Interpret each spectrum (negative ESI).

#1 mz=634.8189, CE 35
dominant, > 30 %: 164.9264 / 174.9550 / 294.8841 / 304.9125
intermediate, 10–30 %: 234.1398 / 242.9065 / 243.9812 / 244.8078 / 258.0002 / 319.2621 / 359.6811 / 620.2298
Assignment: Likely inorganic or metal-containing ion. Retention 14.8 min.

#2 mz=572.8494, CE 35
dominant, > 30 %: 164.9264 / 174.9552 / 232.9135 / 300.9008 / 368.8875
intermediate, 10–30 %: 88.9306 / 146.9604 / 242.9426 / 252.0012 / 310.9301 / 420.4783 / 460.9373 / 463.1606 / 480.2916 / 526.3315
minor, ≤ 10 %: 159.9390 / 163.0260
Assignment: Likely inorganic or metal-containing ion. Retention 14.8 min.

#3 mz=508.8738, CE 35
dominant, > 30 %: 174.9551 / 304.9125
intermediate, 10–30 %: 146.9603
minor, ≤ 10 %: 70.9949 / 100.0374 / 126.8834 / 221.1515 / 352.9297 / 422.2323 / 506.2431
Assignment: Likely inorganic or metal-containing ion. Retention 14.8 min.

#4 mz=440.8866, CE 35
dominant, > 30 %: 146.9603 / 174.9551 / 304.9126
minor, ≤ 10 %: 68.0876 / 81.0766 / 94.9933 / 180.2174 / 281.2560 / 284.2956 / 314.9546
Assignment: Likely inorganic or metal-containing ion. This scan alone may not settle the call. Retention 14.8 min.

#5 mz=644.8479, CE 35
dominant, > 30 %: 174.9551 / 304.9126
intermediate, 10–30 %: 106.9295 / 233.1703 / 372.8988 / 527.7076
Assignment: Likely inorganic or metal-containing ion. Retention 14.9 min.

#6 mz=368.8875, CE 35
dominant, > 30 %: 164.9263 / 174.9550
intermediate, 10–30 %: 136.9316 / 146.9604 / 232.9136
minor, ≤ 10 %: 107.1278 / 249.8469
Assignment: Likely inorganic or metal-containing ion. The spectrum may be mixed. Retention 14.9 min.

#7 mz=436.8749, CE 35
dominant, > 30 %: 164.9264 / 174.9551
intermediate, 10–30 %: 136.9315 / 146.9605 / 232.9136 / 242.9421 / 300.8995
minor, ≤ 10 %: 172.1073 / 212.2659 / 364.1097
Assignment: Likely inorganic or metal-containing ion. Retention 14.9 min.

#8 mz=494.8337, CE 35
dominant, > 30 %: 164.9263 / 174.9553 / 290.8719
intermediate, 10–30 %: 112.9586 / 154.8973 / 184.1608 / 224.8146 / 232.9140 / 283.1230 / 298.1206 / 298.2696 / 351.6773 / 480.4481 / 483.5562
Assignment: Likely inorganic or metal-containing ion. Retention 14.9 min.

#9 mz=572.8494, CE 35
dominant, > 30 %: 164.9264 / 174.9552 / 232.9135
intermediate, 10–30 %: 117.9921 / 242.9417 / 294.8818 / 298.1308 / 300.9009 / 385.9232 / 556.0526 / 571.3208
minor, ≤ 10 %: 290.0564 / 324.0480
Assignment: Likely inorganic or metal-containing ion. Retention 14.9 min.

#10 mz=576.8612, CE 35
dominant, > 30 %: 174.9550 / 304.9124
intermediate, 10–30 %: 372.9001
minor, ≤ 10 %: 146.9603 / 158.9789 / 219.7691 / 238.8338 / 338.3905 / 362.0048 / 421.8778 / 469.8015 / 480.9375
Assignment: Likely inorganic or metal-containing ion. Retention 14.9 min.

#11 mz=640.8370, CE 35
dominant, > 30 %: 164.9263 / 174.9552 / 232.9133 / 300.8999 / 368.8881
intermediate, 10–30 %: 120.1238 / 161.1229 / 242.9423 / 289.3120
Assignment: Likely inorganic or metal-containing ion. Retention 14.9 min.

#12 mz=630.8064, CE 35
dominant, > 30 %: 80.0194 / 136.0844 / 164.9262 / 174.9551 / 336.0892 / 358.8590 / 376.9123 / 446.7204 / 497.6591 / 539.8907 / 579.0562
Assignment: Likely inorganic or metal-containing ion. Retention 14.9 min.

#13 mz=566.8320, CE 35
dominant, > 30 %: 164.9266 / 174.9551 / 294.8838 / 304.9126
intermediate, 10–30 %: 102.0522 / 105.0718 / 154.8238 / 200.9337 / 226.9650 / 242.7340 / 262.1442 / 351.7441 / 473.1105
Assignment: Likely inorganic or metal-containing ion. Retention 14.9 min.

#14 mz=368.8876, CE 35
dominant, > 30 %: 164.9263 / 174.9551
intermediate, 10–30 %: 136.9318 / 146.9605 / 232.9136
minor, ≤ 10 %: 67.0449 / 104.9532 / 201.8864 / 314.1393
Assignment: Likely inorganic or metal-containing ion. The spectrum may be mixed. Retention 14.9 min.

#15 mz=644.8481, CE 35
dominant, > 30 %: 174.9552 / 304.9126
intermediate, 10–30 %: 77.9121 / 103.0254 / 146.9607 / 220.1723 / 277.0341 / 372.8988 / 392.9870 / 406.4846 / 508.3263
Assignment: Likely inorganic or metal-containing ion. Retention 14.9 min.

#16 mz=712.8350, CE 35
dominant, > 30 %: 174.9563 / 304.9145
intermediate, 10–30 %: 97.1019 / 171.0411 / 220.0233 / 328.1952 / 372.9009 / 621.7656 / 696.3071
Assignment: Mass differences fit C3H9NO2 to 621.7656. No formula scored well. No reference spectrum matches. Retention 14.9 min.

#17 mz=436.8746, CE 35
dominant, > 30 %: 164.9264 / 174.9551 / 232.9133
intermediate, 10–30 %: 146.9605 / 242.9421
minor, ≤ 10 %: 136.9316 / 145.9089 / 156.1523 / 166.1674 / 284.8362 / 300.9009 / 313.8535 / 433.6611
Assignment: Likely inorganic or metal-containing ion. Retention 14.9 min.

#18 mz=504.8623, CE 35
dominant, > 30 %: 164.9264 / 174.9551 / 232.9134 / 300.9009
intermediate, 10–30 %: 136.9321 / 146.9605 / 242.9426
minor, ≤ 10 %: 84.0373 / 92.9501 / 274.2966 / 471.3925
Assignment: Likely inorganic or metal-containing ion. Retention 14.9 min.

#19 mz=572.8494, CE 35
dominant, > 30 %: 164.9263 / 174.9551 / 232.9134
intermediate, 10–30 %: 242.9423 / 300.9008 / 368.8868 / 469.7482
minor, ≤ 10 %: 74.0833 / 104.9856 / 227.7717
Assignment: Likely inorganic or metal-containing ion. Retention 14.9 min.

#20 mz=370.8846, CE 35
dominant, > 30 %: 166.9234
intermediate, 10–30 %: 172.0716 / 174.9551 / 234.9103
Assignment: Likely inorganic or metal-containing ion. This scan alone may not settle the call. Retention 14.9 min.

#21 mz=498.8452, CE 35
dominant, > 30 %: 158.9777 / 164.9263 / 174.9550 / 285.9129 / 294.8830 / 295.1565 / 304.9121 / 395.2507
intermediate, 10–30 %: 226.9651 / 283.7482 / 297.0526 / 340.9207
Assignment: Likely inorganic or metal-containing ion. Retention 14.9 min.

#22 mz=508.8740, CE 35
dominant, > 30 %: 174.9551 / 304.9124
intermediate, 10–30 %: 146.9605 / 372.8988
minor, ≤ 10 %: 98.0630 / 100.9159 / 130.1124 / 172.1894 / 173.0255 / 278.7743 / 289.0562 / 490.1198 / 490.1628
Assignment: Likely inorganic or metal-containing ion. The spectrum may be mixed. Retention 14.9 min.

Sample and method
Species: Homo sapiens
MS platform: Obitrap ID-X Tribrid
Study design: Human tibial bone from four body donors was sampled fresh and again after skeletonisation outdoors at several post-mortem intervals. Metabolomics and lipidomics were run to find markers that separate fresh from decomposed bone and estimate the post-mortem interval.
Sample metadata: material: tibial bone; time: 2-10 days (fresh, pre-placement); method: HILIC, negative ESI, metabolomics; clinical group: deceased body donor; decomposition stage: Fresh
Title: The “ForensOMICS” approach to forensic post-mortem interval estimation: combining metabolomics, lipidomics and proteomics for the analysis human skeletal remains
